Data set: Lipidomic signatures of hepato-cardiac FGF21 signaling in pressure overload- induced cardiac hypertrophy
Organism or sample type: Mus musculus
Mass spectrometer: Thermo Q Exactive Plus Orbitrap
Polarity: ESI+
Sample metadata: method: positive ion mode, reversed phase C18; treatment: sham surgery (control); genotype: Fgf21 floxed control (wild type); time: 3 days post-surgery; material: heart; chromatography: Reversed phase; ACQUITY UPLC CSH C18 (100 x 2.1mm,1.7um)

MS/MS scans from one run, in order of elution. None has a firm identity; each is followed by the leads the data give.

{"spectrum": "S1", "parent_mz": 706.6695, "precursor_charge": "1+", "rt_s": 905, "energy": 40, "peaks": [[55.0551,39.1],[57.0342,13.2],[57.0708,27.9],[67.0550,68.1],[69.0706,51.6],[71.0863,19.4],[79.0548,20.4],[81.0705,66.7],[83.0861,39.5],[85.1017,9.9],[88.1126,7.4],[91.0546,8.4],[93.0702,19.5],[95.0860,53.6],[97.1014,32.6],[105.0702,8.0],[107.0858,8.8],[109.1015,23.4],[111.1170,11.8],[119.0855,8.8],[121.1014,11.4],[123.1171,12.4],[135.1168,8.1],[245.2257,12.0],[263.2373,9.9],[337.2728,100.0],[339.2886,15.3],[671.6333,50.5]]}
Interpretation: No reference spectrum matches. Candidate ion formulas, none certain: C45H88NO4+ 0.86. Assuming C45H88NO4+: main product ions: 671.6333 C45H83O3+, 339.2886 C21H39O3+, 337.2728 C21H37O3+, 263.2373 C18H31O+, 245.2257 C18H29+, 135.1168 C10H15+, 123.1171 C9H15+, 121.1014 C9H13+, 119.0855 C9H11+, 111.1170 C8H15+, 109.1015 C8H13+, 107.0858 C8H11+, 105.0702 C8H9+, 97.1014 C7H13+, 95.0860 C7H11+, 93.0702 C7H9+, 91.0546 C7H7+, 85.1017 C6H13+, 83.0861 C6H11+, 81.0705 C6H9+, 79.0548 C6H7+, 71.0863 C5H11+, 69.0706 C5H9+, 67.0550 C5H7+, 57.0708 C4H9+, 57.0342 C3H5O+, 55.0551 C4H7+. Losses from the precursor: H2O + NH3 to 671.6333.

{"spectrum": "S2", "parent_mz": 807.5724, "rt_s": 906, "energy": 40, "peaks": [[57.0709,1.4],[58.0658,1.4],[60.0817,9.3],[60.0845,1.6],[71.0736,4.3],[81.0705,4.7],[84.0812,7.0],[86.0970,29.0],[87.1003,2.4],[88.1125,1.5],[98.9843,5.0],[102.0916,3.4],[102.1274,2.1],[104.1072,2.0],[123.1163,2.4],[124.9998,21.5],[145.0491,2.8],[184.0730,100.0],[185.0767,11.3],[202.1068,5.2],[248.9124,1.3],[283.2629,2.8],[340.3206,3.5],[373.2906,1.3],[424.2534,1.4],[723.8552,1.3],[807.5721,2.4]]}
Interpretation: Lipid PC 38:6 (C46H80NO8P, [M+H]+); chains and positions are not fixed. What was isolated is the M+1 isotope of that ion.

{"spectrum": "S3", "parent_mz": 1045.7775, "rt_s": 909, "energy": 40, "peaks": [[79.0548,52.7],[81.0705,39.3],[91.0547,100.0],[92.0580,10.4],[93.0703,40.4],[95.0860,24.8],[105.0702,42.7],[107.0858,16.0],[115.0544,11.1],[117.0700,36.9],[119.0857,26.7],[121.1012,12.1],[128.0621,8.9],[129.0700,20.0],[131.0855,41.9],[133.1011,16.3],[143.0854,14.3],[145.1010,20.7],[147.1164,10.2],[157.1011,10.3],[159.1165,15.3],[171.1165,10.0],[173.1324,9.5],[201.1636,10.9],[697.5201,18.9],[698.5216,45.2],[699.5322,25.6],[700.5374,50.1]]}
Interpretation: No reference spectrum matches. No formula scored well. By mass alone: 173.1324 C13H17+, 159.1165 C12H15+, 157.1011 C12H13+, 145.1010 C11H13+, 143.0854 C11H11+, 133.1011 C10H13+, 131.0855 C10H11+, 129.0700 C10H9+, 121.1012 C9H13+, 119.0857 C9H11+, 117.0700 C9H9+, 115.0544 C9H7+, 107.0858 C8H11+, 105.0702 C8H9+, 95.0860 C7H11+, 93.0703 C7H9+, 91.0547 C7H7+, 81.0705 C6H9+, 79.0548 C6H7+. Commonly read as 91.0547 (benzyl or tropylium), though other structures fit. The spectrum may be mixed.

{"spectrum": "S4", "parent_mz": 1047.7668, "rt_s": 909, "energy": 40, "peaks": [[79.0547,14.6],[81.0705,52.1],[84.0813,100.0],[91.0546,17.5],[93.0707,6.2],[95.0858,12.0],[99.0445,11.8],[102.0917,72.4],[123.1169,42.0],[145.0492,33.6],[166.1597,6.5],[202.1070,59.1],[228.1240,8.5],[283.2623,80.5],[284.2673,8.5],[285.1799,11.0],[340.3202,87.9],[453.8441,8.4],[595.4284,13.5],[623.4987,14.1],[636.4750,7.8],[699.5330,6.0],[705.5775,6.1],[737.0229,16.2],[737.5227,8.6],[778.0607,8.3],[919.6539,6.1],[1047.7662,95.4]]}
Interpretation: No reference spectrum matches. No formula scored well. By mass alone: 166.1597 C11H20N+, 123.1169 C9H15+, 95.0858 C7H11+, 93.0707 C7H9+, 91.0546 C7H7+, 84.0813 C5H10N+, 81.0705 C6H9+, 79.0547 C6H7+. Commonly read as 91.0546 (benzyl or tropylium), 84.0813 (lysine or pipecolate immonium), though other structures fit. The spectrum may be mixed.

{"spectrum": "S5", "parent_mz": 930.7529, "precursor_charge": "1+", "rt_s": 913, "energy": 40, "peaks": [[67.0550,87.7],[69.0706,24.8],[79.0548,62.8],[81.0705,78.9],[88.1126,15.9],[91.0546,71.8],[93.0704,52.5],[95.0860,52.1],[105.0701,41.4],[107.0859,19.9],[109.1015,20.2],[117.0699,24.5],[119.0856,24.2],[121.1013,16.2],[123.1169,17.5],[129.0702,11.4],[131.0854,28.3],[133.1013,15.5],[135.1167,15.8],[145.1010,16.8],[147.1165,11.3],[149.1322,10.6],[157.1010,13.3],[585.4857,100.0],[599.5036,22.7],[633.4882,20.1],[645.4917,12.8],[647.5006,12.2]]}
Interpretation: The ion is C60H100NO6+. Likely class: Glycerolipids.
Peak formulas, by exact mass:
67.0550 C5H7+
69.0706 C5H9+
79.0548 C6H7+
81.0705 C6H9+
91.0546 C7H7+
93.0704 C7H9+
95.0860 C7H11+
105.0701 C8H9+
107.0859 C8H11+
109.1015 C8H13+
117.0699 C9H9+
119.0856 C9H11+
121.1013 C9H13+
123.1169 C9H15+
129.0702 C10H9+
131.0854 C10H11+
133.1013 C10H13+
135.1167 C10H15+
145.1010 C11H13+
147.1165 C11H15+
149.1322 C11H17+
157.1010 C12H13+
599.5036 C39H67O4+
633.4882 C42H65O4+
645.4917 C43H65O4+

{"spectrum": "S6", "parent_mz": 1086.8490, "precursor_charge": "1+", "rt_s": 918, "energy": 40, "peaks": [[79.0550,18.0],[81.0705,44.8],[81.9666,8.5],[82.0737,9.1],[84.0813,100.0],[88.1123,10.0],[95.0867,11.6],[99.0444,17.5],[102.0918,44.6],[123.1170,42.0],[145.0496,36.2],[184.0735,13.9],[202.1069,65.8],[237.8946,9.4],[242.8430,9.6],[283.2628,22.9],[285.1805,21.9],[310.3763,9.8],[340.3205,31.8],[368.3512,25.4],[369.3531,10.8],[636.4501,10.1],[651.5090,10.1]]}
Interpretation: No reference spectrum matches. No formula scored well. By mass alone: 123.1170 C9H15+, 95.0867 C7H11+, 88.1123 C5H14N+, 84.0813 C5H10N+, 81.0705 C6H9+, 79.0550 C6H7+. Commonly read as 84.0813 (lysine or pipecolate immonium), though other structures fit.

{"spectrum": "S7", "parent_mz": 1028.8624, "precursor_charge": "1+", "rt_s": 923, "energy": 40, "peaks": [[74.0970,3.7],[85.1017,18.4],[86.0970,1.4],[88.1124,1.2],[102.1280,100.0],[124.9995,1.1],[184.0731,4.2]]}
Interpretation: Best ion formula, uncertain: C67H114NO6+. This spectrum alone may not be enough to confirm it.
Peak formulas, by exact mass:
85.1017 C6H13+

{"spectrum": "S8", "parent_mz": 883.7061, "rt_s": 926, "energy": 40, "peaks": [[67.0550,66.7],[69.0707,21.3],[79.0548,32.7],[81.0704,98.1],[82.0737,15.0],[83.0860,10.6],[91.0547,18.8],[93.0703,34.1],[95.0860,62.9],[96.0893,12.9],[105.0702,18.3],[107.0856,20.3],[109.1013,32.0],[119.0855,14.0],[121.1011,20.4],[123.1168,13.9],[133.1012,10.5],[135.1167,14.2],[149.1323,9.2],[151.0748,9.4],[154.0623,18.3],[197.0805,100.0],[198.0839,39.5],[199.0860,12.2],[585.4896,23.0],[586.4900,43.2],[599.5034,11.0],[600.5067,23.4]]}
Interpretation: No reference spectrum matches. No formula scored well. By mass alone: 149.1323 C11H17+, 135.1167 C10H15+, 133.1012 C10H13+, 123.1168 C9H15+, 121.1011 C9H13+, 119.0855 C9H11+, 109.1013 C8H13+, 107.0856 C8H11+, 105.0702 C8H9+, 95.0860 C7H11+, 93.0703 C7H9+, 91.0547 C7H7+, 83.0860 C6H11+, 81.0704 C6H9+, 79.0548 C6H7+, 69.0707 C5H9+, 67.0550 C5H7+. Commonly read as 91.0547 (benzyl or tropylium), though other structures fit. The spectrum may be mixed.

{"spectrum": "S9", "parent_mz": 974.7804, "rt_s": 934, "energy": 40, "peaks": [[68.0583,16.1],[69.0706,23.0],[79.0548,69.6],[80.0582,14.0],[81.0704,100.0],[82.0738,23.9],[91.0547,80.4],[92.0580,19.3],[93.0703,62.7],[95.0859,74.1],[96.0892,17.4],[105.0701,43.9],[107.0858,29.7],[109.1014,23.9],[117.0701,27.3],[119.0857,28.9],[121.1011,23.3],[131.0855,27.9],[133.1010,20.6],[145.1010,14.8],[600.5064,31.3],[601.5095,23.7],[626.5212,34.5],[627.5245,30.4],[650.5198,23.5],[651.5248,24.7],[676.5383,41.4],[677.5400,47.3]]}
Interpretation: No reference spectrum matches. No formula scored well. By mass alone: 145.1010 C11H13+, 133.1010 C10H13+, 131.0855 C10H11+, 121.1011 C9H13+, 119.0857 C9H11+, 117.0701 C9H9+, 109.1014 C8H13+, 107.0858 C8H11+, 105.0701 C8H9+, 95.0859 C7H11+, 93.0703 C7H9+, 91.0547 C7H7+, 81.0704 C6H9+, 79.0548 C6H7+, 69.0706 C5H9+. Commonly read as 91.0547 (benzyl or tropylium), though other structures fit. The spectrum may be mixed.

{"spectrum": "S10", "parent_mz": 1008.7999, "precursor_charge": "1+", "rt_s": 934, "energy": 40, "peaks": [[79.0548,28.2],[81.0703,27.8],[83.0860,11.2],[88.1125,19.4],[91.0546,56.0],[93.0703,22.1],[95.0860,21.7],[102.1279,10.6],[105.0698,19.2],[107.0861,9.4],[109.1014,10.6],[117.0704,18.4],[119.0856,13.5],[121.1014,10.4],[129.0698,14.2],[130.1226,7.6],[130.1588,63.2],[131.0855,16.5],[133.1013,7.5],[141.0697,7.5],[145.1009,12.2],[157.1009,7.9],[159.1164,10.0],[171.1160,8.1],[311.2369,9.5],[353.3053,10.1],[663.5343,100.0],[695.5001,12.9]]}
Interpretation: Best ion formula, uncertain: C66H106NO6+. Likely class: Glycerolipids.
Peak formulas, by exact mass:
79.0548 C6H7+
81.0703 C6H9+
83.0860 C6H11+
91.0546 C7H7+
93.0703 C7H9+
95.0860 C7H11+
105.0698 C8H9+
107.0861 C8H11+
109.1014 C8H13+
117.0704 C9H9+
119.0856 C9H11+
121.1014 C9H13+
129.0698 C10H9+
131.0855 C10H11+
133.1013 C10H13+
141.0697 C11H9+
145.1009 C11H13+
157.1009 C12H13+
159.1164 C12H15+
311.2369 C22H31O+
353.3053 C22H41O3+
663.5343 C44H71O4+

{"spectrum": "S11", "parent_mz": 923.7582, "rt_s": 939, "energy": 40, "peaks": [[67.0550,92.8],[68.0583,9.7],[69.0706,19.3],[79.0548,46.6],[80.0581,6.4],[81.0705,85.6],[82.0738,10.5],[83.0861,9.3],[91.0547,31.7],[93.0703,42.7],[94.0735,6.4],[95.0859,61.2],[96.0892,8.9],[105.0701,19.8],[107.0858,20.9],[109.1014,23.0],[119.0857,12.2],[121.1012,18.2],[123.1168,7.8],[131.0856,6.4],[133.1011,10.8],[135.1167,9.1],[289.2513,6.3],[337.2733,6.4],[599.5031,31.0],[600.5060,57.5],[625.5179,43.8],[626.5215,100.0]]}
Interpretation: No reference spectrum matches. No formula scored well. By mass alone: 135.1167 C10H15+, 133.1011 C10H13+, 131.0856 C10H11+, 123.1168 C9H15+, 121.1012 C9H13+, 119.0857 C9H11+, 109.1014 C8H13+, 107.0858 C8H11+, 105.0701 C8H9+, 95.0859 C7H11+, 93.0703 C7H9+, 91.0547 C7H7+, 83.0861 C6H11+, 81.0705 C6H9+, 79.0548 C6H7+, 69.0706 C5H9+, 67.0550 C5H7+. Commonly read as 91.0547 (benzyl or tropylium), though other structures fit.

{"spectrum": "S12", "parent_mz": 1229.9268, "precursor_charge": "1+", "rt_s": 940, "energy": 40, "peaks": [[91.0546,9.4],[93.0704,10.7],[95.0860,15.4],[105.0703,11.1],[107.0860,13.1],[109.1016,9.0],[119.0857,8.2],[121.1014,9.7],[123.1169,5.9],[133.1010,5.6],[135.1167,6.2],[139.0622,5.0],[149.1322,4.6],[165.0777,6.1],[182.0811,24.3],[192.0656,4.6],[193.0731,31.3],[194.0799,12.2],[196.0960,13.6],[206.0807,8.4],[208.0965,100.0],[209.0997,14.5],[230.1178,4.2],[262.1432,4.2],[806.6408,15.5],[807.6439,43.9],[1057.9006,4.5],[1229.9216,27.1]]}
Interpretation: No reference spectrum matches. No formula scored well. By mass alone: 135.1167 C10H15+, 133.1010 C10H13+, 123.1169 C9H15+, 121.1014 C9H13+, 119.0857 C9H11+, 109.1016 C8H13+, 107.0860 C8H11+, 105.0703 C8H9+, 95.0860 C7H11+, 93.0704 C7H9+, 91.0546 C7H7+.

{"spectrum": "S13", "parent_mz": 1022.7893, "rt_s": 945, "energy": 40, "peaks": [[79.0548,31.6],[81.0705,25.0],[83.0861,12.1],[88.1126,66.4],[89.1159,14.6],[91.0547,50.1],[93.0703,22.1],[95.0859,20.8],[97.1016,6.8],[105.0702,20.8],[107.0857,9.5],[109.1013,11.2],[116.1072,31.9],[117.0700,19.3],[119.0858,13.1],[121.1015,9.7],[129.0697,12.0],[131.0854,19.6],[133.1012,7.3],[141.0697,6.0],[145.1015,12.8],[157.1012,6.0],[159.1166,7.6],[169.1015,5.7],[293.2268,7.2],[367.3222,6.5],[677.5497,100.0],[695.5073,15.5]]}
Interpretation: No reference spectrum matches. No formula scored well. By mass alone: 169.1015 C13H13+, 159.1166 C12H15+, 157.1012 C12H13+, 145.1015 C11H13+, 141.0697 C11H9+, 133.1012 C10H13+, 131.0854 C10H11+, 129.0697 C10H9+, 121.1015 C9H13+, 119.0858 C9H11+, 117.0700 C9H9+, 109.1013 C8H13+, 107.0857 C8H11+, 105.0702 C8H9+, 97.1016 C7H13+, 95.0859 C7H11+, 93.0703 C7H9+, 91.0547 C7H7+, 88.1126 C5H14N+, 83.0861 C6H11+, 81.0705 C6H9+, 79.0548 C6H7+. Commonly read as 91.0547 (benzyl or tropylium), though other structures fit. The spectrum may be mixed.

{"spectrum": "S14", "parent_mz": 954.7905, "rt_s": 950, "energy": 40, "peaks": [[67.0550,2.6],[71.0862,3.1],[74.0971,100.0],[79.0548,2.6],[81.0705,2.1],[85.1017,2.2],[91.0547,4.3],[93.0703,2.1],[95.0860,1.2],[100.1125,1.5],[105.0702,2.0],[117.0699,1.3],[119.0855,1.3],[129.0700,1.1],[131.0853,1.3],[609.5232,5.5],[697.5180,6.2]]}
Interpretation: Best ion formula, uncertain: C58H109KNO6+. Another ion of the same compound would help confirm this. The spectrum may be mixed.
Peak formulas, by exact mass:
74.0971 C4H12N+
91.0547 C7H7+
609.5232 C36H74KO4+
697.5180 C42H74KO5+

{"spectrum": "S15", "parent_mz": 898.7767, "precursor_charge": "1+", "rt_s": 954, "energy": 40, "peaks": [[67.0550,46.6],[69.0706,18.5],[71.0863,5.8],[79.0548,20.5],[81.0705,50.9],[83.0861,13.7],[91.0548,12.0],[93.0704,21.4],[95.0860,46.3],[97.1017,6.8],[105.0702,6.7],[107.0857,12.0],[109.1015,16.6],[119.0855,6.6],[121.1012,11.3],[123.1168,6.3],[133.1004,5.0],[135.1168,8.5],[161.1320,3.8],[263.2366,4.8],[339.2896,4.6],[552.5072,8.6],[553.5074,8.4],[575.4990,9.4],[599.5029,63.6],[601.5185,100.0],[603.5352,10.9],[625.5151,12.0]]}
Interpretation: Best ion formula, uncertain: C57H102NO6+.

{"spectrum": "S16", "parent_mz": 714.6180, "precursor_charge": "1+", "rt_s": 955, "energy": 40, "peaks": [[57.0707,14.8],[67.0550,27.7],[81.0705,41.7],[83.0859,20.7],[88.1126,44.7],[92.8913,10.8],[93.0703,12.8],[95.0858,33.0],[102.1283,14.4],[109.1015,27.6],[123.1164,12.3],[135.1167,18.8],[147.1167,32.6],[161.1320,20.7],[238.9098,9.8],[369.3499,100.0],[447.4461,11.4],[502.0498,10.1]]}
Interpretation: The ion is C49H80NO2+. Likely class: Steroids and steroid derivatives.
Peak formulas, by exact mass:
57.0707 C4H9+
67.0550 C5H7+
81.0705 C6H9+
83.0859 C6H11+
93.0703 C7H9+
95.0858 C7H11+
109.1015 C8H13+
123.1164 C9H15+
135.1167 C10H15+
147.1167 C11H15+
161.1320 C12H17+

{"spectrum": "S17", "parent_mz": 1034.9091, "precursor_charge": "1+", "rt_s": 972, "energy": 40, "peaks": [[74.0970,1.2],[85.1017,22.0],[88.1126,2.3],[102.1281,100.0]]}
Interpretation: Best ion formula, uncertain: C67H120NO6+.
Peak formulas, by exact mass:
85.1017 C6H13+

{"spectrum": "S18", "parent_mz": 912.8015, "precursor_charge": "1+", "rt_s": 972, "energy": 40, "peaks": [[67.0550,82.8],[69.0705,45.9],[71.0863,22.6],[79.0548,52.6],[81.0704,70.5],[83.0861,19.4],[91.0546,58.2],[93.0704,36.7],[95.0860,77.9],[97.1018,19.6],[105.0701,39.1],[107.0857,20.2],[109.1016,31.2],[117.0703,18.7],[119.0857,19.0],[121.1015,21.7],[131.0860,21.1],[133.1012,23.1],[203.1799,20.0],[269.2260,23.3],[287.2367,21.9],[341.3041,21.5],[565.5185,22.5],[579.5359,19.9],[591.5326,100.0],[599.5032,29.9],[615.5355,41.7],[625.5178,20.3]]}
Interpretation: The ion is C58H106NO6+. Likely class: Glycerolipids.
Peak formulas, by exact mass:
67.0550 C5H7+
69.0705 C5H9+
71.0863 C5H11+
79.0548 C6H7+
81.0704 C6H9+
83.0861 C6H11+
91.0546 C7H7+
93.0704 C7H9+
95.0860 C7H11+
97.1018 C7H13+
105.0701 C8H9+
107.0857 C8H11+
109.1016 C8H13+
117.0703 C9H9+
119.0857 C9H11+
121.1015 C9H13+
131.0860 C10H11+
133.1012 C10H13+
203.1799 C15H23+
269.2260 C20H29+
287.2367 C20H31O+
341.3041 C21H41O3+
565.5185 C36H69O4+
579.5359 C37H71O4+
599.5032 C39H67O4+
615.5355 C40H71O4+
625.5178 C41H69O4+

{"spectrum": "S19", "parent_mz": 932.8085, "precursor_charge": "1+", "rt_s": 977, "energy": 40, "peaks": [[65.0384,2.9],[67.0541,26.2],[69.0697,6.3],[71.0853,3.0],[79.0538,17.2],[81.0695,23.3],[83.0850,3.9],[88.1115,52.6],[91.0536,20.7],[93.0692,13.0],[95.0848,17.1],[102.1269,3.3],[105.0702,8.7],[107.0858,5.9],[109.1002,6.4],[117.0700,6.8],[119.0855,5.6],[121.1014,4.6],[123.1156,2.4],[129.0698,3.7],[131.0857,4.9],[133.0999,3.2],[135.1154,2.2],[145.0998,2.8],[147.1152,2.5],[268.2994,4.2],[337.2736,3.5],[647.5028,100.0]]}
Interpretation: Best ion formula, uncertain: C61H106NO5+.
Peak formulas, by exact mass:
67.0541 C5H7+
69.0697 C5H9+
79.0538 C6H7+
81.0695 C6H9+
91.0536 C7H7+
93.0692 C7H9+
95.0848 C7H11+
105.0702 C8H9+
107.0858 C8H11+
117.0700 C9H9+
119.0855 C9H11+
121.1014 C9H13+
131.0857 C10H11+
268.2994 C18H38N+
647.5028 C43H67O4+
